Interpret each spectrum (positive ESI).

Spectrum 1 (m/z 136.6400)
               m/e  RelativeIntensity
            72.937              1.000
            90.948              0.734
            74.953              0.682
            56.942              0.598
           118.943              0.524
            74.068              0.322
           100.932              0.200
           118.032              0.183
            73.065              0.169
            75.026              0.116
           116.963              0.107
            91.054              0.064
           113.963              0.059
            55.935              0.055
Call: No confident match or formula. RT = 0.3 min

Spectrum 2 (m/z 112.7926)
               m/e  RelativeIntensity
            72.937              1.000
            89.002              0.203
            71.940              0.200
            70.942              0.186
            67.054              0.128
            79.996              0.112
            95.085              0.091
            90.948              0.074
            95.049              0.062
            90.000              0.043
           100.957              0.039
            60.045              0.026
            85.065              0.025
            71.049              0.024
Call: Unassigned. RT = 0.3 min

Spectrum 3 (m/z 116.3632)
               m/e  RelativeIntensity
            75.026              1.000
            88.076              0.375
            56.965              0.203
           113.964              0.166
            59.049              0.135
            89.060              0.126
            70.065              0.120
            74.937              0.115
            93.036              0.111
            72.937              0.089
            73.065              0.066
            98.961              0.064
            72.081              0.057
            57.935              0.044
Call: Unassigned. RT = 0.3 min

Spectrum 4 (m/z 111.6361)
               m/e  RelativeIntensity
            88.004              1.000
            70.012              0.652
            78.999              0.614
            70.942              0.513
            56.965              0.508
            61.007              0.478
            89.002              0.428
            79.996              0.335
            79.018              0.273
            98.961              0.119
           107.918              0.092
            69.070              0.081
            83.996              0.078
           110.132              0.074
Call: Unassigned. RT = 0.4 min

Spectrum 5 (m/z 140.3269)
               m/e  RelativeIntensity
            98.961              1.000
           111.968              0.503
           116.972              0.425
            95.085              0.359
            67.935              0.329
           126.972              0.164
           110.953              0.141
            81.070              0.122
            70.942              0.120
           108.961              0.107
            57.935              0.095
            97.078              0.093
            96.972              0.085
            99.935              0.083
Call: Unassigned. RT = 0.4 min

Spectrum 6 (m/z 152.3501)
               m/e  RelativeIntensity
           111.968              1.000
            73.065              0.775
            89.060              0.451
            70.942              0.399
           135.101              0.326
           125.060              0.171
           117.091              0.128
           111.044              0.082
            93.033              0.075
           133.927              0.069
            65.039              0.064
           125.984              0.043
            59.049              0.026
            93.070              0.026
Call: Unknown. RT = 0.4 min

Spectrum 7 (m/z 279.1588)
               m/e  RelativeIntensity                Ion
           149.023              1.000 C8H5O3+ (loss of C8H18O)
           150.812              0.145
           143.859              0.093
            57.070              0.078            C4H9+
           135.833              0.056
           138.969              0.055
           127.061              0.048
           160.210              0.046
           162.198              0.044
           129.885              0.038
           143.870              0.026
           138.957              0.024
           122.985              0.024
           150.027              0.022
Call: C16H23O4+; most likely C16H22O4 as [M+H]+. No structure assigned. Estimated probability 0.90. RT = 0.4 min.
Chance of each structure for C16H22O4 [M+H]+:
  0.43 Dibutyl phthalate, CCCCOC(=O)c1ccccc1C(=O)OCCCC
  0.08 Diisobutyl phthalate, CC(C)COC(=O)c1ccccc1C(=O)OCC(C)C
  0.04 MEHP, CCCCC(CC)COC(=O)c1ccccc1C(=O)O
  0.04 Octyl hydrogen phthalate, CCCCCCCCOC(=O)c1ccccc1C(=O)O
  0.41 not listed

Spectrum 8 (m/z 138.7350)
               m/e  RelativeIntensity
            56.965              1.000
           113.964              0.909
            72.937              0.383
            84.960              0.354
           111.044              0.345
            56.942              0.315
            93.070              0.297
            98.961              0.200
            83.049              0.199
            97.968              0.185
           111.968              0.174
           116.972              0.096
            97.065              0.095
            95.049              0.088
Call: Likely inorganic or metal-containing ion. Estimated probability 0.65. RT = 0.4 min

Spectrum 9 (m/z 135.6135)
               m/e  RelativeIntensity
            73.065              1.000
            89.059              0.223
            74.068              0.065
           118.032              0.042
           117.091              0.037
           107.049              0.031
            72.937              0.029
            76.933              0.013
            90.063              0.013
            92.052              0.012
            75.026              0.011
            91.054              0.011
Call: Unknown. RT = 0.4 min

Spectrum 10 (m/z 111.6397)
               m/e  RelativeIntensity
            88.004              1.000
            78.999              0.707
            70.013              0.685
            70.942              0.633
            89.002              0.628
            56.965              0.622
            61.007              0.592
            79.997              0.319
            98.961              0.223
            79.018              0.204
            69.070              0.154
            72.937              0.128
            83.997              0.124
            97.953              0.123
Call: Not annotated. RT = 0.4 min

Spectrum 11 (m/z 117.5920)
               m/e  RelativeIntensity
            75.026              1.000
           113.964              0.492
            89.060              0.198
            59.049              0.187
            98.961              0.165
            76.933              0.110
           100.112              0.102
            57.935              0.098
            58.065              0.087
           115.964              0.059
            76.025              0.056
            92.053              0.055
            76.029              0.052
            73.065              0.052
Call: No confident match or formula. RT = 0.4 min

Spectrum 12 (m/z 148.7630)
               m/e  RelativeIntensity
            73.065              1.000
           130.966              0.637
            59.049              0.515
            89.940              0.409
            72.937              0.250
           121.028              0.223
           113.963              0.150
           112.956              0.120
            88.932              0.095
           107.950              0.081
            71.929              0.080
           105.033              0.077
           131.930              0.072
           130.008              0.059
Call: Not annotated. RT = 0.4 min

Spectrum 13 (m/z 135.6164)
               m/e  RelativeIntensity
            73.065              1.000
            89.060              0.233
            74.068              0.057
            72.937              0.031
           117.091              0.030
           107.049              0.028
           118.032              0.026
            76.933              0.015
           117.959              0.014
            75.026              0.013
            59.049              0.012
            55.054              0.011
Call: No annotation. RT = 0.4 min

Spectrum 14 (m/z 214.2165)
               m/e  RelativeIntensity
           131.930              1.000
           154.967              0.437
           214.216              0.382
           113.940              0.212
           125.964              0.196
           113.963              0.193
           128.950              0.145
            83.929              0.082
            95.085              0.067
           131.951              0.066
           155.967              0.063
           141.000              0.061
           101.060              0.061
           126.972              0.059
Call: Best ion formula, uncertain: C13H28NO+. This spectrum alone may not be enough to confirm it. Some main peaks are unassigned, so the spectrum may be mixed. RT = 0.5 min

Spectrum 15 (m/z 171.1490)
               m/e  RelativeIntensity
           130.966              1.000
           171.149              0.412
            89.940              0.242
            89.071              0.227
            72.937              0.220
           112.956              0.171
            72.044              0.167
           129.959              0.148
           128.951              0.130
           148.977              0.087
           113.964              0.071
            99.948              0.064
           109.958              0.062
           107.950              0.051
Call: Best ion formula, uncertain: C9H19N2O+. This spectrum alone may not be enough to confirm it. Some main peaks are unassigned, so the spectrum may be mixed. RT = 0.6 min

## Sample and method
Listed for the study as a whole: Aspergillaceae sp., Meruliaceae sp.
Acquired on: Q Exactive Plus
Run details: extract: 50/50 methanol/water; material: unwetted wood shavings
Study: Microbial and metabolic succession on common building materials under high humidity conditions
Tags: metabolomics, built environment, wood
